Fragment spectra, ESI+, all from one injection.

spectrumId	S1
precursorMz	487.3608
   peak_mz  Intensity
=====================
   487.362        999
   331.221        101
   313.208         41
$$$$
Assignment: The ion is C25H52NaO7+. Another ion of the same compound would help confirm this. Retention 460 s.

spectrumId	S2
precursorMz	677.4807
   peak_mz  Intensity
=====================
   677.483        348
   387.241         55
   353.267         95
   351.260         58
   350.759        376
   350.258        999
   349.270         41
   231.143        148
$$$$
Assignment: Likely formula C34H70O11 ([M+Na]+, ion C34H70NaO11+). Likely class: Organooxygen compounds. Another ion of the same compound would help confirm this. Estimated probability 0.84. Retention 477 s.
Annotated peaks: 353.267: C21H37O4+; 677.483: precursor

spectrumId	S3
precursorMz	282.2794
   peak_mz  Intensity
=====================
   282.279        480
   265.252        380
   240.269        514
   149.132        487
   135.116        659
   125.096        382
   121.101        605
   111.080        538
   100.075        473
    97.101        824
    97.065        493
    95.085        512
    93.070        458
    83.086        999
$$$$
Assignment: A weak lead: FA 18:1 amide, C18H35NO, [M+H]+. Estimated probability 0.51. Retention 478 s.
Annotated peaks: 83.086: C6H11+ (C12H25NO lost); 93.070: C7H9+ (C11H27NO lost); 95.085: C7H11+ (C11H25NO lost); 97.065: C6H9O+ (C12H27N lost); 97.101: C7H13+ (C11H23NO lost); 100.075: C5H10NO+ (C13H26 lost); 111.080: C7H11O+ (C11H25N lost); 121.101: C9H13+ (C9H23NO lost); 125.096: C8H13O+ (C10H23N lost); 135.116: C10H15+ (C8H21NO lost); 149.132: C11H17+ (C7H19NO lost); 265.252: C18H33O+ (NH3 lost); 282.279: precursor

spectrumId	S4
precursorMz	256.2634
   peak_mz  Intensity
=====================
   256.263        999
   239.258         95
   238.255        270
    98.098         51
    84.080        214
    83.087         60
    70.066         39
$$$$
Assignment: The ion is C16H34NO+. This scan alone may not settle the call. Retention 526 s.

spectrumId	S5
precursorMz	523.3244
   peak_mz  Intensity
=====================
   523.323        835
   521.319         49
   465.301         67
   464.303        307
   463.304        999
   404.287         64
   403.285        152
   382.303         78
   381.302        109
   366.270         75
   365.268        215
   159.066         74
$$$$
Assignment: Tentatively 2,3-diacetyloxypropyl 12-acetyloxyoctadecanoate, CCCCCCC(CCCCCCCCCCC(=O)OCC(COC(C)=O)OC(C)=O)OC(C)=O or a related isomer (C27H48O8, [M+Na]+). Estimated probability 0.52. Retention 526 s.
Annotated peaks: 365.268: C22H37O4+ (C5H11NaO4 lost); 403.285: C25H39O4+ (C2H9NaO4 lost); 463.304: C27H43O6+ (H5NaO2 lost)
Ranked candidates for C27H48O8 [M+Na]+: 2,3-diacetyloxypropyl 12-acetyloxyoctadecanoate, CCCCCCC(CCCCCCCCCCC(=O)OCC(COC(C)=O)OC(C)=O)OC(C)=O, p=0.37; 1,3-diacetyloxypropan-2-yl 12-acetyloxyoctadecanoate, CCCCCCC(CCCCCCCCCCC(=O)OC(COC(C)=O)COC(C)=O)OC(C)=O, p=0.07; CCCCCCCC(CCCCCCCCCC(=O)OCC(COC(C)=O)OC(C)=O)OC(C)=O, p=0.06; 2,3-diacetyloxypropyl 3-acetyloxyoctadecanoate, CCCCCCCCCCCCCCCC(CC(=O)OCC(COC(C)=O)OC(C)=O)OC(C)=O, p=0.03; other, p=0.47

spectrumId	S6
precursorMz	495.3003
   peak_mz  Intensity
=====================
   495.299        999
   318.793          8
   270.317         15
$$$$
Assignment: Ion formula probably C33H39N2O2+. This scan alone may not settle the call. Retention 559 s.

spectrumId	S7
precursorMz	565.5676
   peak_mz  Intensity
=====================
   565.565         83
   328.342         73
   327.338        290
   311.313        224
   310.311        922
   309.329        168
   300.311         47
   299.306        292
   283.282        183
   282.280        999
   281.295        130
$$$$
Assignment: Likely N-[2-(hexadecanoylamino)ethyl]octadecanamide, CCCCCCCCCCCCCCCCCC(=O)NCCNC(=O)CCCCCCCCCCCCCCC or a close isomer (C36H72N2O2, [M+H]+). Likely class: Fatty Acyls. Estimated probability 0.73. Retention 567 s.
Annotated peaks: 281.295: C18H37N2+; 282.280: C18H36NO+; 299.306: C18H39N2O+; 310.311: C20H40NO+; 327.338: C20H43N2O+; 565.565: precursor
Ranked candidates for C36H72N2O2 [M+H]+: N-[2-(hexadecanoylamino)ethyl]octadecanamide, CCCCCCCCCCCCCCCCCC(=O)NCCNC(=O)CCCCCCCCCCCCCCC, p=0.73; other, p=0.27

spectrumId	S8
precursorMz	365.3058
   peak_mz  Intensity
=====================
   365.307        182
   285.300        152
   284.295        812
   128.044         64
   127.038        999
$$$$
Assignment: Likely formula C23H40O3 ([M+H]+, ion C23H41O3+). Estimated probability 0.73. Retention 581 s.
Annotated peaks: 127.038: C6H7O3+; 365.307: precursor
Ranked candidates for C23H40O3 [M+H]+: 4-hydroxy-6-(11-methylheptadecyl)-pyran-2-one, CCCCCCC(C)CCCCCCCCCCc1cc(O)cc(=O)o1, p=0.25; 4-hydroxy-5-methyl-6-heptadecylpyran-2-one, CCCCCCCCCCCCCCCCCc1oc(=O)cc(O)c1C, p=0.07; other, p=0.68

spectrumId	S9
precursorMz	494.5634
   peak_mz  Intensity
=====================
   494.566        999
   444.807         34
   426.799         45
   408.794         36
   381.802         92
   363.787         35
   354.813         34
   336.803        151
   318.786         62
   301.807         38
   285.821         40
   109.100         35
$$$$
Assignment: Reads as inorganic or metal-containing ion. Estimated probability 0.80. Retention 584 s.

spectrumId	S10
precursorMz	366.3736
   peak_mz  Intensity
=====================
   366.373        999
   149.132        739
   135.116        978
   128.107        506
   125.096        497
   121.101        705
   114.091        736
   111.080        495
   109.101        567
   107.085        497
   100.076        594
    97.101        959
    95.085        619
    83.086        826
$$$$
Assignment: A weak lead: FA 24:1 amide, C24H47NO, [M+H]+. Estimated probability 0.54. Retention 589 s.
Annotated peaks: 83.086: C6H11+; 95.085: C7H11+; 97.101: C7H13+; 100.076: C5H10NO+; 107.085: C8H11+; 109.101: C8H13+; 111.080: C7H11O+; 114.091: C6H12NO+; 121.101: C9H13+; 125.096: C8H13O+; 128.107: C7H14NO+; 135.116: C10H15+; 149.132: C11H17+; 366.373: precursor

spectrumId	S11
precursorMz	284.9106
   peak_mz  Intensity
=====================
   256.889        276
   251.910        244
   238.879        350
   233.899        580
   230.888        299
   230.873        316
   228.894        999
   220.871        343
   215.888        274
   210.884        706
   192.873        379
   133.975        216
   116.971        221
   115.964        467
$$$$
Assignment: Reads as inorganic or metal-containing ion. Estimated probability 0.80. Retention 641 s.

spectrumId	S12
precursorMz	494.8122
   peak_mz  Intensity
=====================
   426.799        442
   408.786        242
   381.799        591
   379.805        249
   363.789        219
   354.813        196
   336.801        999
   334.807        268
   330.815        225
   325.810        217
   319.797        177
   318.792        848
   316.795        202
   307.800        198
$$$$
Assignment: Reads as inorganic or metal-containing ion. Estimated probability 0.80. Retention 648 s.

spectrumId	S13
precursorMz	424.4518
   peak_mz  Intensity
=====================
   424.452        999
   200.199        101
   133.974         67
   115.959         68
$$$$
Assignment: Ion formula probably C28H58NO+. This scan alone may not settle the call. Retention 656 s.

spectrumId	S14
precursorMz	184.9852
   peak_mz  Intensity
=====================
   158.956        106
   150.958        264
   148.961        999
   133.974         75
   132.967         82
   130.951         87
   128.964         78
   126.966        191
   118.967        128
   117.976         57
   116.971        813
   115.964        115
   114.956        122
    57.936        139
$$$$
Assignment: Reads as inorganic or metal-containing ion. Estimated probability 0.80. Retention 661 s.

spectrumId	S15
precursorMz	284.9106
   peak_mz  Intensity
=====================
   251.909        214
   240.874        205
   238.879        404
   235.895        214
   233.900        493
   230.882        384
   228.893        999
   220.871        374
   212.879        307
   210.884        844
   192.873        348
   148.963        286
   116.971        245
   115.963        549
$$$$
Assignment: Reads as inorganic or metal-containing ion. Estimated probability 0.80. Retention 672 s.

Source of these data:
Species: Mus musculus
MS platform: impact
This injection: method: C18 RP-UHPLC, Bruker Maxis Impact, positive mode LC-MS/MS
